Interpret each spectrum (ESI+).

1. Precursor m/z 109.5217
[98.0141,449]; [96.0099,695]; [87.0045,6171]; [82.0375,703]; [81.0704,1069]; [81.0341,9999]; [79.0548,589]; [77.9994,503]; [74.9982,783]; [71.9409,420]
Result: Unknown. Retention 9.0 min.

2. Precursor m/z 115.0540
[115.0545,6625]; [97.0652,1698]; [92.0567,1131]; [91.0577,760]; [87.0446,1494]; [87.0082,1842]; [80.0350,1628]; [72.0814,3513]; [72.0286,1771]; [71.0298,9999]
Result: Not annotated. Retention 9.0 min.

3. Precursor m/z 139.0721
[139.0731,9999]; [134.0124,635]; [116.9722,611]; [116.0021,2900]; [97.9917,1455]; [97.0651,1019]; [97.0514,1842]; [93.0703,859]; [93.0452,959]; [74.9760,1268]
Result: Low-mass fragments fit 97.0514 C3H5N4+. Retention 9.1 min.

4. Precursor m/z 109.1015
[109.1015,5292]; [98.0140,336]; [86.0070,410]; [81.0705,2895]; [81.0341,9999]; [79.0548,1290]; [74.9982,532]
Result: The ion is C8H13+. Retention 9.2 min.

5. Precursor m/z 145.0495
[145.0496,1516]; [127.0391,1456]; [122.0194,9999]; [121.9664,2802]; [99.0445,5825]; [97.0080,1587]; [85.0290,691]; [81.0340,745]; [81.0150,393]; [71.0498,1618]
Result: The ion is C6H9O4+. Some main peaks are unassigned, so the spectrum may be mixed. Retention 9.2 min.

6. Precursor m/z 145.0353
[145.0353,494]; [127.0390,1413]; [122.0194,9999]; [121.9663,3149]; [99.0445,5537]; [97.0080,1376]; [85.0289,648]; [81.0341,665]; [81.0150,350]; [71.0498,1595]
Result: Not annotated. Retention 9.2 min.

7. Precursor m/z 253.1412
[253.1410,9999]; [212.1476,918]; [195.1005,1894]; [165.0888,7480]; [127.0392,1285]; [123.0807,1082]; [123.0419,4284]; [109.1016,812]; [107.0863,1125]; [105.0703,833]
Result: Best ion formula, uncertain: C12H22NaO4+. This spectrum alone may not be enough to confirm it. Retention 9.4 min.
Fragment ions: 105.0703 C8H9+; 107.0863 C8H11+; 109.1016 C8H13+; 123.0419 C5H8NaO2+; 123.0807 C8H11O+; 127.0392 C6H7O3+; 165.0888 C8H14NaO2+; 195.1005 C9H16NaO3+; 253.1410 precursor

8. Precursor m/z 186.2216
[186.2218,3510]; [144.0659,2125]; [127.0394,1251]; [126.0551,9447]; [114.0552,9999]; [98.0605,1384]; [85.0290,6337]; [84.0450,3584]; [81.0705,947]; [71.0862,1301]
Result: The ion is C12H28N+. A better scan would help confirm this. Some main peaks are unassigned, so the spectrum may be mixed. Retention 9.5 min.

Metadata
Mass spectrometer: Q Exactive
Run type: blank
Title: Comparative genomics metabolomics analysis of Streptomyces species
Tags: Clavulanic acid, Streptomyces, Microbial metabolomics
